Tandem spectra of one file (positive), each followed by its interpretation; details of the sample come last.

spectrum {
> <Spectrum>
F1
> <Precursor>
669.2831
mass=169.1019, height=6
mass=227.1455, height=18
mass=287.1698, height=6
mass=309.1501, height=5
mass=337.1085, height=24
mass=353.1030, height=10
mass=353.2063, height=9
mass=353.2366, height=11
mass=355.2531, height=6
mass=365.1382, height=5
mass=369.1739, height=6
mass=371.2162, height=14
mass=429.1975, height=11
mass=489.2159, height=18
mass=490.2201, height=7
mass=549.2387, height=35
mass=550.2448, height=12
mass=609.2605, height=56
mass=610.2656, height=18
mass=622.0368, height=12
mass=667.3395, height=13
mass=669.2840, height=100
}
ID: Neutral losses: C2H4O2 to 609.2605, C6H12O6 to 489.2159. No formula scored well. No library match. tR 5.4 min.

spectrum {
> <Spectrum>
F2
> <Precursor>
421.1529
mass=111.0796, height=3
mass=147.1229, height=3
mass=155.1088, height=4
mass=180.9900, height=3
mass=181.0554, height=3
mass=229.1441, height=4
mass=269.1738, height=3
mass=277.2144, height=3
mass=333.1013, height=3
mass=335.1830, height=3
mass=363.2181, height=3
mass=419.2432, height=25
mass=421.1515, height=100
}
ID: Tentative composition C19H26NaO9+. This scan alone may not settle the call. tR 4.5 min.

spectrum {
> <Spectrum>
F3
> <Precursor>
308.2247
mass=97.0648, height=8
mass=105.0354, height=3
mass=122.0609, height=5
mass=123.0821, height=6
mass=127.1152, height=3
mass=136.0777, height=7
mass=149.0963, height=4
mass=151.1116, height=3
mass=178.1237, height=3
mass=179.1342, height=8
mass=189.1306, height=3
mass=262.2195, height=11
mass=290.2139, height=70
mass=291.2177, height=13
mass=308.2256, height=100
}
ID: Composition C18H30NO3+; not identified further. This scan alone may not settle the call. (p = 0.91). tR 4.2 min.
Peak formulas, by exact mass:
- 97.0648: C6H9O+
- 105.0354: C7H5O+
- 122.0609: C7H8NO+
- 123.0821: C8H11O+
- 136.0777: C8H10NO+
- 149.0963: C10H13O+
- 151.1116: C10H15O+
- 178.1237: C11H16NO+
- 262.2195: C17H28NO+ (CH2O2 lost)
- 290.2139: C18H28NO2+ (H2O lost)
- 308.2256: C18H30NO3+ (precursor)

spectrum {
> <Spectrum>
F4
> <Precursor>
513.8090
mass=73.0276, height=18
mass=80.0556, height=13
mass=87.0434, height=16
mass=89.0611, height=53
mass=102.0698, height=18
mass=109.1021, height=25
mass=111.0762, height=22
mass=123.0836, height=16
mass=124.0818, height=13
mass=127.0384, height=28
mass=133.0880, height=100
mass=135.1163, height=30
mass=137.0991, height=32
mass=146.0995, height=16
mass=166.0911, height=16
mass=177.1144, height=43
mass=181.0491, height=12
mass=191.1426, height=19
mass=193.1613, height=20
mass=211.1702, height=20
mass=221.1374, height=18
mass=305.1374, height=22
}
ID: Small ions: 109.1021 C8H13+, 89.0611 C4H9O2+, 87.0434 C4H7O2+, 73.0276 C3H5O2+. Commonly read as 89.0611 (polyethylene glycol unit), though other structures fit. No formula scored well. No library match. tR 3.9 min.

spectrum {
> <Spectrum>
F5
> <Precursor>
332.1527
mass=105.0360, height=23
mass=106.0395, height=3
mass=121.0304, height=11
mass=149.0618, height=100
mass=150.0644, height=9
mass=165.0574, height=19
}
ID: [M+NH4]+ of C18H18O5, probably Diethylene glycol dibenzoate, O=C(OCCOCCOC(=O)c1ccccc1)c1ccccc1. This scan alone may not settle the call. (p = 0.83). tR 5.2 min.
Peak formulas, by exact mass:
- 121.0304: C7H5O2+ (*OC(=O)c1ccccc1)
- 149.0618: C9H9O2+ (*CCOC(=O)c1ccccc1)
Possible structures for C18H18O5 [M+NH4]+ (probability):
- Diethylene glycol dibenzoate, O=C(OCCOCCOC(=O)c1ccccc1)c1ccccc1 (0.83)
- other (0.17)

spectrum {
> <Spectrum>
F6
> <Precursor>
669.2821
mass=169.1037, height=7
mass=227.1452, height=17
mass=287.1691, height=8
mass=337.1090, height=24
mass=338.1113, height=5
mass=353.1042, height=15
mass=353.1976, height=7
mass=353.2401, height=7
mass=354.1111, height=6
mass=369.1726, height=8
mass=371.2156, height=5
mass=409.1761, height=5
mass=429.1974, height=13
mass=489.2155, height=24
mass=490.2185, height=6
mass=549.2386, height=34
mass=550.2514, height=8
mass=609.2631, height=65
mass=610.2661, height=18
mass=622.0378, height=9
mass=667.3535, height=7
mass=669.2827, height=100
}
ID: Tentative composition C30H46NaO15+. This scan alone may not settle the call. (p = 0.63). tR 5.3 min.
Peak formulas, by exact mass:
- 227.1452: C16H19O+
- 369.1726: C15H29O10+
- 371.2156: C21H32NaO4+
- 429.1974: C17H33O12+
- 549.2386: C28H37O11+

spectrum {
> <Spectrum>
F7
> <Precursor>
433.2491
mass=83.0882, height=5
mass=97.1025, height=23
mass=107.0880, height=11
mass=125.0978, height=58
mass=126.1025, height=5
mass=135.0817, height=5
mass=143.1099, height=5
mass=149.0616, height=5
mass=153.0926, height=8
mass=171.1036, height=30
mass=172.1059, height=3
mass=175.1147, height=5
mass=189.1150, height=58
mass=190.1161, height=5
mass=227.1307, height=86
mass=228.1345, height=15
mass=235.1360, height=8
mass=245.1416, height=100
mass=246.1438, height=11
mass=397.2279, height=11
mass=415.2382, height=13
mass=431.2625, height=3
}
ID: Tentative composition C21H37O9+. tR 4.8 min.
Peak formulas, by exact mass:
- 97.1025: C7H13+
- 125.0978: C8H13O+
- 135.0817: C9H11O+
- 149.0616: C9H9O2+
- 153.0926: C9H13O2+
- 171.1036: C9H15O3+
- 227.1307: C12H19O4+
- 235.1360: C14H19O3+
- 245.1416: C12H21O5+
- 415.2382: C21H35O8+ (H2O lost)

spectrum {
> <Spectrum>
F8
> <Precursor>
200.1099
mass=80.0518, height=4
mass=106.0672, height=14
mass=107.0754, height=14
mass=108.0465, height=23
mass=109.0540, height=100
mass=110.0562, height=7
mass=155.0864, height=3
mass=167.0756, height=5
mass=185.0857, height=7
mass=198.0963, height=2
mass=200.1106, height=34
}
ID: Ranked ion formulas (unconfirmed): C10H18NOS+ 0.66. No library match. tR 5.1 min.

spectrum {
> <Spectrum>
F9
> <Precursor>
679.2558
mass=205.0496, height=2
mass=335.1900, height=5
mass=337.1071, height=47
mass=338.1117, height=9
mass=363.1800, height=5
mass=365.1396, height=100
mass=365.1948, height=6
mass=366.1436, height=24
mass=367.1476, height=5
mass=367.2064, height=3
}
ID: Ranked ion formulas (unconfirmed): C40H39O10+ 0.31. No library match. tR 4.1 min.

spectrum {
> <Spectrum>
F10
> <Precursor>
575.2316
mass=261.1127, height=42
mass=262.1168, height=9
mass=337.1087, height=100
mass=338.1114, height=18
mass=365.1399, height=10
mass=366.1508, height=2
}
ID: Tentative composition C31H36NaO9+. This scan alone may not settle the call. (p = 0.66). tR 4.5 min.

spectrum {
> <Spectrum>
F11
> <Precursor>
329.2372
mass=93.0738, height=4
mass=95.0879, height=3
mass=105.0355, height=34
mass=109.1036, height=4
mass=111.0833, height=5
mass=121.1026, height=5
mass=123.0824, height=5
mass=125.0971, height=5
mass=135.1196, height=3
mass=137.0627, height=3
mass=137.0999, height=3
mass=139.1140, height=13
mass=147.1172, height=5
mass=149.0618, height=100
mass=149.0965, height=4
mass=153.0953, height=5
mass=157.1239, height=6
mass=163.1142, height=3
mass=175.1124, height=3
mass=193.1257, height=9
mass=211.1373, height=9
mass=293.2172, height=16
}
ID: Neutral losses: 2 H2O to 293.2172. Small ions: 123.0824 C8H11O+. No formula scored well. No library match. tR 4.9 min.

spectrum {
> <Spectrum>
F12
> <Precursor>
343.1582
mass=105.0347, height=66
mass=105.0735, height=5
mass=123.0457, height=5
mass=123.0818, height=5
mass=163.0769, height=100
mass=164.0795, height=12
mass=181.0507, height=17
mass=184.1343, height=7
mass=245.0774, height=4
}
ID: [M+H]+ of C20H22O5; a weak lead is Di(propylene glycol) dibenzoate, CC(COCC(C)OC(=O)c1ccccc1)OC(=O)c1ccccc1 or something close to it. This scan alone may not settle the call. (p = 0.69). tR 4.0 min.
Peak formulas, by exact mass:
- 105.0347: C7H5O+
- 123.0457: C7H7O2+
- 123.0818: C8H11O+
- 163.0769: C10H11O2+
- 181.0507: C9H9O4+
Possible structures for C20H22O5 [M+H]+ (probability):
- Di(propylene glycol) dibenzoate, CC(COCC(C)OC(=O)c1ccccc1)OC(=O)c1ccccc1 (0.36)
- 2-(2-benzoyloxypropoxy)propyl benzoate, CC(COC(=O)c1ccccc1)OCC(C)OC(=O)c1ccccc1 (0.20)
- 3-(3-benzoyloxypropoxy)propyl benzoate, O=C(OCCCOCCCOC(=O)c1ccccc1)c1ccccc1 (0.11)
- 3-(2-benzoyloxypropoxy)propyl benzoate, CC(COCCCOC(=O)c1ccccc1)OC(=O)c1ccccc1 (0.03)
- other (0.30)

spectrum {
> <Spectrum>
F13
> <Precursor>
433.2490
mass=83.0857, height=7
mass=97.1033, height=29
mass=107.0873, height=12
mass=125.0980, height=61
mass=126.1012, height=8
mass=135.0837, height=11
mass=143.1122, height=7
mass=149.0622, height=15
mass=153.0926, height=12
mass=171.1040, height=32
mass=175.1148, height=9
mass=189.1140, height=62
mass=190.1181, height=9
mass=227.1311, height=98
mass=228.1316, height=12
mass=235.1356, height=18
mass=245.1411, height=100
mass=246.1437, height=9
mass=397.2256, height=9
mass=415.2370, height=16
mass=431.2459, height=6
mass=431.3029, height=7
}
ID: Tentative composition C21H37O9+. tR 4.8 min.
Peak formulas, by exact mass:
- 83.0857: C6H11+
- 107.0873: C8H11+
- 125.0980: C8H13O+
- 153.0926: C9H13O2+
- 189.1140: C9H17O4+
- 235.1356: C14H19O3+
- 245.1411: C12H21O5+
- 397.2256: C21H33O7+ (2 H2O lost)
- 415.2370: C21H35O8+ (H2O lost)

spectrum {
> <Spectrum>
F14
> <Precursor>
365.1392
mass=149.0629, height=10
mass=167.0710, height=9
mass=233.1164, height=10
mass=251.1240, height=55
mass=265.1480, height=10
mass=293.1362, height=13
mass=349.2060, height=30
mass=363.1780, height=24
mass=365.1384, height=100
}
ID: Tentative composition C20H22NaO5+. This scan alone may not settle the call. tR 3.8 min.

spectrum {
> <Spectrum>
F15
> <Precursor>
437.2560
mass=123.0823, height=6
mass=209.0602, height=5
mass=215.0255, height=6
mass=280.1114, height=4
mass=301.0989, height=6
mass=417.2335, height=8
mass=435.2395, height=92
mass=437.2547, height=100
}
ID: Tentative composition C22H38NaO7+. tR 4.2 min.

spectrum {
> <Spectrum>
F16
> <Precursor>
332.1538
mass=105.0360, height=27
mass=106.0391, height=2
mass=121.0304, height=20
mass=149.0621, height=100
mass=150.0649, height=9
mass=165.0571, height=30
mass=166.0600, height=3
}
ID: Composition C18H22NO5+; not identified further. This scan alone may not settle the call. Some main peaks are unassigned, so the spectrum may be mixed. tR 5.2 min.

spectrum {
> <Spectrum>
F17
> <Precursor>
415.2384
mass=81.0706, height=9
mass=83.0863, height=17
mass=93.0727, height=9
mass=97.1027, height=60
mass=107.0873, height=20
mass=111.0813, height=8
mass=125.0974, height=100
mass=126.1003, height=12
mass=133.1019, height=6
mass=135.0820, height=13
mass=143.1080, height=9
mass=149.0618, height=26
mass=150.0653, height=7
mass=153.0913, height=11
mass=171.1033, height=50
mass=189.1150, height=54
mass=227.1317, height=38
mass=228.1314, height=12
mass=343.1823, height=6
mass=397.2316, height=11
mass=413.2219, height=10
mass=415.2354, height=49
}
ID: Tentative composition C21H35O8+. (p = 0.67). tR 4.8 min.
Peak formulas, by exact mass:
- 81.0706: C6H9+
- 83.0863: C6H11+
- 97.1027: C7H13+
- 107.0873: C8H11+
- 111.0813: C7H11O+
- 125.0974: C8H13O+
- 133.1019: C10H13+
- 135.0820: C9H11O+
- 143.1080: C8H15O2+
- 149.0618: C9H9O2+
- 153.0913: C9H13O2+
- 171.1033: C9H15O3+
- 415.2354: C21H35O8+ (precursor)

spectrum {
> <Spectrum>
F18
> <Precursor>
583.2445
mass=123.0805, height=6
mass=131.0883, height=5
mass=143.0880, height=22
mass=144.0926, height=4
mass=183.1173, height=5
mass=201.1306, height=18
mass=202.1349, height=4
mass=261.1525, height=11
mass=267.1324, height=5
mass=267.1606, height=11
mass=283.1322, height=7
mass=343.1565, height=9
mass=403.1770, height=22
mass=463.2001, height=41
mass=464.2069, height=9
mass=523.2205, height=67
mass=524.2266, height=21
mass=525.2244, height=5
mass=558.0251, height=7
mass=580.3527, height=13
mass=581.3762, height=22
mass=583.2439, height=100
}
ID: Tentative composition C28H39O13+. This scan alone may not settle the call. (p = 0.67). tR 5.0 min.
Peak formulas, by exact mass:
- 123.0805: C8H11O+
- 183.1173: C14H15+
- 267.1606: C15H23O4+
- 283.1322: C18H19O3+
- 403.1770: C22H27O7+
- 463.2001: C24H31O9+
- 523.2205: C26H35O11+ (C2H4O2 lost)
- 583.2439: C28H39O13+ (precursor)

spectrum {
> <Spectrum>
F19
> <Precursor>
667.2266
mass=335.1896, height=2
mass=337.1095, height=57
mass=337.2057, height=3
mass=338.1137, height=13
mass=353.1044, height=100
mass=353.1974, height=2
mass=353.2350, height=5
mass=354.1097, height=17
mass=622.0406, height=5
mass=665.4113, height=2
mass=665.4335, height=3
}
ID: Ranked ion formulas (unconfirmed): C31H39O16+ 0.43. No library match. tR 5.2 min.

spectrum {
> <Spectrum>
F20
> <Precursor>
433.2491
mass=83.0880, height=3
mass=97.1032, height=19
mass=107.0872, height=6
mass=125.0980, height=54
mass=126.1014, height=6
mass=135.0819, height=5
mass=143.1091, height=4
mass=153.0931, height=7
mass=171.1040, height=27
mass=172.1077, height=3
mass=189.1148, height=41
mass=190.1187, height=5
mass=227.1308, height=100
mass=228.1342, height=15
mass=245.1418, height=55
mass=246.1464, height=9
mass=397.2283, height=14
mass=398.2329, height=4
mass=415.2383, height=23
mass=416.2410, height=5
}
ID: Tentative composition C21H37O9+. tR 4.8 min.
Peak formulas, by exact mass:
- 97.1032: C7H13+
- 107.0872: C8H11+
- 125.0980: C8H13O+
- 135.0819: C9H11O+
- 153.0931: C9H13O2+
- 227.1308: C12H19O4+
- 415.2383: C21H35O8+ (H2O lost)

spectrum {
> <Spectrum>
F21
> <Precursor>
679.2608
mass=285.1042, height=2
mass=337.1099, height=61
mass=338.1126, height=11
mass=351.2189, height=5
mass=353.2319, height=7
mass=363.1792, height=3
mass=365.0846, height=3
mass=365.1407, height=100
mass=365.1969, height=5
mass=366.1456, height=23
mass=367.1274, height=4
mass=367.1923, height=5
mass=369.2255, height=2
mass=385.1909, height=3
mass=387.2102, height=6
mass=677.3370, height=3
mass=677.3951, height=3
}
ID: Ranked ion formulas (unconfirmed): C33H43O15+ 0.43. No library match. tR 5.0 min.

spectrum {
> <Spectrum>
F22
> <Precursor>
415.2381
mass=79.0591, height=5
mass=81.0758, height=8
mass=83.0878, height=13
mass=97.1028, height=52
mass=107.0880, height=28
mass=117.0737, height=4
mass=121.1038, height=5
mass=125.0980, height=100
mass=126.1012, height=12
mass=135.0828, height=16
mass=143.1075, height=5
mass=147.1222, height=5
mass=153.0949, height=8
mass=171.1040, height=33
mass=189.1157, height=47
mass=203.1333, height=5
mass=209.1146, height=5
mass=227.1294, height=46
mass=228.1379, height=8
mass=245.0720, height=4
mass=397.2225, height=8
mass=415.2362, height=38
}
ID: Tentative composition C21H35O8+. This scan alone may not settle the call. (p = 0.85). tR 4.9 min.
Peak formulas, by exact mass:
- 97.1028: C7H13+
- 125.0980: C8H13O+
- 143.1075: C8H15O2+
- 227.1294: C12H19O4+
- 397.2225: C21H33O7+ (H2O lost)
- 415.2362: C21H35O8+ (precursor)

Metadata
Organism: Homo sapiens
Mass spectrometer: maXis
Preparation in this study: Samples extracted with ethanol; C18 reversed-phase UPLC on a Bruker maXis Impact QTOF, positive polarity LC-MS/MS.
Clinical group: healthy late preterm infant
Method: C18 RP-UPLC maXis Impact positive mode
Material: skin swab
Tags: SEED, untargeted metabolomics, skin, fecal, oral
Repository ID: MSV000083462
